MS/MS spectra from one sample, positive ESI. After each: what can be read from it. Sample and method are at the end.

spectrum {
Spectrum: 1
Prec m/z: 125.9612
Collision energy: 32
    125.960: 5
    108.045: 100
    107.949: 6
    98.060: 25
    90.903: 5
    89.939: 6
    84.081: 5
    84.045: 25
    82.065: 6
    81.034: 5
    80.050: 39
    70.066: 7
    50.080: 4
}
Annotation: No formula scored well. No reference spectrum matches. The spectrum may be mixed. tR 0.9 min.

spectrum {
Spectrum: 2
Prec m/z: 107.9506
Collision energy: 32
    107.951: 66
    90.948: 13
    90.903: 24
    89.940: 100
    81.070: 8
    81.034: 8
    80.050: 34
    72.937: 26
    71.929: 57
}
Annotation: Likely inorganic or metal-containing ion. tR 0.9 min.

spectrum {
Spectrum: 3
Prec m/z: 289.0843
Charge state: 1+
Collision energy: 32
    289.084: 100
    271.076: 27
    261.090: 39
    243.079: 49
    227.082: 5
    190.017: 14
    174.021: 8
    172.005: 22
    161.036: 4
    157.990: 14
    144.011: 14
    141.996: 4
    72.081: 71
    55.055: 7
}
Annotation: Likely iron adduct ion: FeC10H21N2O4+. tR 0.9 min.

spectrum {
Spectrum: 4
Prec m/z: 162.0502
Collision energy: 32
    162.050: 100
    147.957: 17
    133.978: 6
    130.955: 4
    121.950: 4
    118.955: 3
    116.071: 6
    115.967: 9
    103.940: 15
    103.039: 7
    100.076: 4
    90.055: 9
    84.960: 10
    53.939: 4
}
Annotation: By mass alone: 103.039 C4H7O3+, 90.055 C3H8NO2+. No formula scored well. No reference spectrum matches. tR 0.9 min.

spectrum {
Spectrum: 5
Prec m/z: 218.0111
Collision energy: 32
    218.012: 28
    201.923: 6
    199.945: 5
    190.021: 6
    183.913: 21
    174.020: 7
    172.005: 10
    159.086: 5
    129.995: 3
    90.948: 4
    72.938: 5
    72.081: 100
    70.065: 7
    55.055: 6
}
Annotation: By mass alone: 55.055 C4H7+. No formula scored well. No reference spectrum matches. tR 1.0 min.

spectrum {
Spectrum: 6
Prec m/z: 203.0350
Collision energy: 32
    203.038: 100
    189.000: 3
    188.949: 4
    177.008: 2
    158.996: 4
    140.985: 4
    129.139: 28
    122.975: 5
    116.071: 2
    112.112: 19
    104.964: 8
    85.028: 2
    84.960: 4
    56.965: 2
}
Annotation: No formula scored well. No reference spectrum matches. The spectrum may be mixed. tR 1.0 min.

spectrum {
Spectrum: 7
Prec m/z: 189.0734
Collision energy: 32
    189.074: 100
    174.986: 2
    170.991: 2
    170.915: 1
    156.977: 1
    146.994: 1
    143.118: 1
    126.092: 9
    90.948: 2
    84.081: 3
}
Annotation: By mass alone: 84.081 C5H10N+. Often a marker: 84.081 (lysine or pipecolate immonium); isomers are possible. No formula scored well. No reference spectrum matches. tR 1.0 min.

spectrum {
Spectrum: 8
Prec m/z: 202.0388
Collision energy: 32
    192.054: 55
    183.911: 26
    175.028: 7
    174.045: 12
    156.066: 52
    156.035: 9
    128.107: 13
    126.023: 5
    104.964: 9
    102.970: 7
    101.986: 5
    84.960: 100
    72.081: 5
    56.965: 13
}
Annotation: Likely calcium adduct ion: CaC6H12NO4+. tR 1.0 min.

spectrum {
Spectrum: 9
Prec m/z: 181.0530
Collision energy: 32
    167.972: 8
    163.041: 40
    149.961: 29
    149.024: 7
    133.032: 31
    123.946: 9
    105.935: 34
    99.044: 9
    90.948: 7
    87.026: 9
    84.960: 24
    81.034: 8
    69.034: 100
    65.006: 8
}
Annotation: Tentative composition C6H13O4S+. The call may need more than this one scan. tR 1.0 min.

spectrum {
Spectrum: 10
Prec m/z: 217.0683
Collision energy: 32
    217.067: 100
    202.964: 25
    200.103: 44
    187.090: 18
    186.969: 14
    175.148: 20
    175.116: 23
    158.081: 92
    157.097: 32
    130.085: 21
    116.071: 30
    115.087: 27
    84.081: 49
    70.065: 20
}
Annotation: By mass alone: 70.065 C4H8N+. Often a marker: 70.065 (proline immonium); isomers are possible. No formula scored well. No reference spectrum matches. The spectrum may be mixed. tR 1.0 min.

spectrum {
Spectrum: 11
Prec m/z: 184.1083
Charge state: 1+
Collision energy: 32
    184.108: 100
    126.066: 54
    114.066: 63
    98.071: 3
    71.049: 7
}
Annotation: Likely formula C8H13N3O2 ([M+H]+, ion C8H14N3O2+). tR 1.0 min.

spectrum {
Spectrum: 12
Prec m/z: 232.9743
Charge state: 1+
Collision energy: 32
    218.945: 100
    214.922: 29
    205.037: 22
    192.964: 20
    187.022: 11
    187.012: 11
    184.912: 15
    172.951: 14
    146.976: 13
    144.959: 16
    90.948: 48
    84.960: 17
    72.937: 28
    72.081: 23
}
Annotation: Likely inorganic or metal-containing ion. tR 1.0 min.

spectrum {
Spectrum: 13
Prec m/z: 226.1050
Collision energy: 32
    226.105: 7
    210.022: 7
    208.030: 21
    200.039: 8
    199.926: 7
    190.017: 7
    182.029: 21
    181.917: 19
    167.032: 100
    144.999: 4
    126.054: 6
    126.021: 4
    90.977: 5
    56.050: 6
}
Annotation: Neutral losses: C3H9N to 167.032. Likely Acetylcarnitine, CC(=O)OC(CC(=O)O)C[N+](C)(C)C (C9H17NO4, [M+Na]+). Likely class: Carboxylic acids and derivatives. Another ion of the same compound would help confirm this. tR 1.0 min.

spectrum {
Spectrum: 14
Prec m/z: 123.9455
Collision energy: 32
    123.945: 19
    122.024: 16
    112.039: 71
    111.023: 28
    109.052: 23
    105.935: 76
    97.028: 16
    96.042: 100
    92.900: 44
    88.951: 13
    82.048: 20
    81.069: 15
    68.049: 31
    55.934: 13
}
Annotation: Likely iron adduct ion: FeH4O4+. A better scan would help confirm this. tR 1.0 min.

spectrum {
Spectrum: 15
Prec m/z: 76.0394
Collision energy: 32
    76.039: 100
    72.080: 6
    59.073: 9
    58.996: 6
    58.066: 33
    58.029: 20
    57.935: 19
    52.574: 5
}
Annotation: Neutral losses: H2O to 58.029. Ion formula C2H6NO2+; adduct and structure open. tR 1.0 min.

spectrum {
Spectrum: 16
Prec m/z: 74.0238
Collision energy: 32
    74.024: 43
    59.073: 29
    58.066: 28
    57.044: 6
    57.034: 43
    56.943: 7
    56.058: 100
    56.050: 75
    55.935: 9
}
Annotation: Ion formula C2H4NO2+; adduct and structure open. Possibly formed in the source. The spectrum may be mixed. tR 1.0 min.

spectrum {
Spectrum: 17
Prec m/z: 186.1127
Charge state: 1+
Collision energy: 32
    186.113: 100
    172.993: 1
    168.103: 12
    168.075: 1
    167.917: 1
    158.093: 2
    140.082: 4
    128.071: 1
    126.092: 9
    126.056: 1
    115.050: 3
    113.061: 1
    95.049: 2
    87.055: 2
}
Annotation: Neutral losses: H2O to 168.103, C2H4O2 to 126.092, C3H9NO2 to 95.049. Likely formula C9H15NO3 ([M+H]+, ion C9H16NO3+). A better scan would help confirm this. tR 1.0 min.
Possible structures for C9H15NO3 [M+H]+ (probability): Ecgonine, CN1C2CCC1C(C(=O)O)C(O)C2, p=13% | CC1(O)CN2CCCC2C1C(=O)O, p=6% | Otonecine, CN1CC=C(CO)C(=O)C(O)CC1, p=3% | none of these, p=78%

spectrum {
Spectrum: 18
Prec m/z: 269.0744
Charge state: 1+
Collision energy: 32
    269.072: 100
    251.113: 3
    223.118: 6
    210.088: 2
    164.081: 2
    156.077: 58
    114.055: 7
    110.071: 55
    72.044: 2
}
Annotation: By mass alone: 114.055 C5H8NO2+, 110.071 C5H8N3+. Often a marker: 110.071 (histidine immonium); isomers are possible. No formula scored well. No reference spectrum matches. The spectrum may be mixed. tR 1.0 min.

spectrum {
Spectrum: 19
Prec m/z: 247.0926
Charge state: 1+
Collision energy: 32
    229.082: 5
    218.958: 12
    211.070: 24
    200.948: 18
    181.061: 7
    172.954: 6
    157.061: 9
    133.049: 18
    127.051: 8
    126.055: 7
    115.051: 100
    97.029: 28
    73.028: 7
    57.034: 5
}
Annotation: Neutral losses: C5H8O4 to 115.051. Likely 5,6-Dihydrouridine, O=C1CCN(C2OC(CO)C(O)C2O)C(=O)N1 (C9H14N2O6, [M+H]+). Likely class: Organooxygen compounds. The spectrum may be mixed. tR 1.0 min.
Possible structures for C9H14N2O6 [M+H]+ (probability): 5,6-Dihydrouridine, O=C1CCN(C2OC(CO)C(O)C2O)C(=O)N1, p=70% | none of these, p=30%

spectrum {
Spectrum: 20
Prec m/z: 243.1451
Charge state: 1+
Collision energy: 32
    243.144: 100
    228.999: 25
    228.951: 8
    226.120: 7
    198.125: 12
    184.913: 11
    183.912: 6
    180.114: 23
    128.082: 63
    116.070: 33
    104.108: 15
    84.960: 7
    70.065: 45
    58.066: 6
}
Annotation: By mass alone: 128.082 C5H10N3O+, 116.070 C5H10NO2+, 104.108 C5H14NO+, 70.065 C4H8N+. Often a marker: 104.108 (choline), 70.065 (proline immonium); isomers are possible. Tentative formulas, best first: C10H19N4O3+ (40% of fragment height). Top candidate: [M+H]+ of C10H18N4O3. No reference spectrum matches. tR 1.0 min.

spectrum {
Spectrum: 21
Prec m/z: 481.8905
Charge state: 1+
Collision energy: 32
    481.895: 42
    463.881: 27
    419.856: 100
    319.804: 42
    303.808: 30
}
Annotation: Likely inorganic or metal-containing ion. tR 1.0 min.

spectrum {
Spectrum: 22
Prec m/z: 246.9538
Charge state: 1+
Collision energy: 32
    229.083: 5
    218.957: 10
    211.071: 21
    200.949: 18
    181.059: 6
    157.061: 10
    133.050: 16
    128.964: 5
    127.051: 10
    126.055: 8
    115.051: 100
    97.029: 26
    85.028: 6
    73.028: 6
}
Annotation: No formula scored well. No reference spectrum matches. The spectrum may be mixed. tR 1.0 min.

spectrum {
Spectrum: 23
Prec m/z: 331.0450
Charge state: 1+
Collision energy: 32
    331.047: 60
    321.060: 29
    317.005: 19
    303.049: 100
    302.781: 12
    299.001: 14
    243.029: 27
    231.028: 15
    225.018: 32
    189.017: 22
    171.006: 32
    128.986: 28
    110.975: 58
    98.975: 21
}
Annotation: Neutral losses: CO to 303.049. Tentative composition C16H11O8+. tR 1.0 min.

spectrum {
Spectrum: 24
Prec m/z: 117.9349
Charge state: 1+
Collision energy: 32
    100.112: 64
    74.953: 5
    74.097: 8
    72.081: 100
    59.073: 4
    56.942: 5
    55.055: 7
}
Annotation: No formula scored well. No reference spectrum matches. The spectrum may be mixed. tR 1.0 min.

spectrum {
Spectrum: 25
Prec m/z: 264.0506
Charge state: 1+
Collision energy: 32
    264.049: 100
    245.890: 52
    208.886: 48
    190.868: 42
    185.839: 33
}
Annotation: Likely inorganic or metal-containing ion. tR 1.0 min.

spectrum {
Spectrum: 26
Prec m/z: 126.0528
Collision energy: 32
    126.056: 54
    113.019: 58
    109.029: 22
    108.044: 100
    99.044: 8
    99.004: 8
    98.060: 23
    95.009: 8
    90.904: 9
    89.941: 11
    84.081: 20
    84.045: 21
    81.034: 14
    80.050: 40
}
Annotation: By mass alone: 84.045 C4H6NO+. Often a marker: 84.045 (glutamate or glutamine fragment); isomers are possible. No formula scored well. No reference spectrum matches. tR 1.0 min.

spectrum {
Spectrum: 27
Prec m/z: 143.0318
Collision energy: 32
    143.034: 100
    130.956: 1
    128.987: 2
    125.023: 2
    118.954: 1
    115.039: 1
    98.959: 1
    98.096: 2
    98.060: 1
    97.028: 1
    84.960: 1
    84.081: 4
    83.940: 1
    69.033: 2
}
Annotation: By mass alone: 97.028 C5H5O2+. No formula scored well. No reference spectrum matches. The spectrum may be mixed. tR 1.0 min.

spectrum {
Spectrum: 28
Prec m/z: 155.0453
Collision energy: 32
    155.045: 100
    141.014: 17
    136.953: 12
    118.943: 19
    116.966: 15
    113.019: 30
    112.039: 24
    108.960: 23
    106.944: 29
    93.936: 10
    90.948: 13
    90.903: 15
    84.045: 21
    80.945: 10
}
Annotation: Neutral losses: HNCO to 112.039. Tentative composition C6H7N2O3+. The call may need more than this one scan. Much of the strong signal is not assigned to this ion. The spectrum may be mixed. tR 1.1 min.

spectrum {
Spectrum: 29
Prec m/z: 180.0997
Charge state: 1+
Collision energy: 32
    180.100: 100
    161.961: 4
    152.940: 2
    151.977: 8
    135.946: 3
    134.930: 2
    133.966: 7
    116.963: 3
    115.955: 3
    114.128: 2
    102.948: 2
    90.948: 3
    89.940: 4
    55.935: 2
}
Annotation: Ion formula C8H15NNaO2+; adduct and structure open. Another ion of the same compound would help confirm this. tR 1.1 min.

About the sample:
Sample origin: Homo sapiens
Mass spectrometer: Thermo Q Exactive HF-X Orbitrap
Material: NIST SRM 1950 blood plasma
Run type: standard
Sample: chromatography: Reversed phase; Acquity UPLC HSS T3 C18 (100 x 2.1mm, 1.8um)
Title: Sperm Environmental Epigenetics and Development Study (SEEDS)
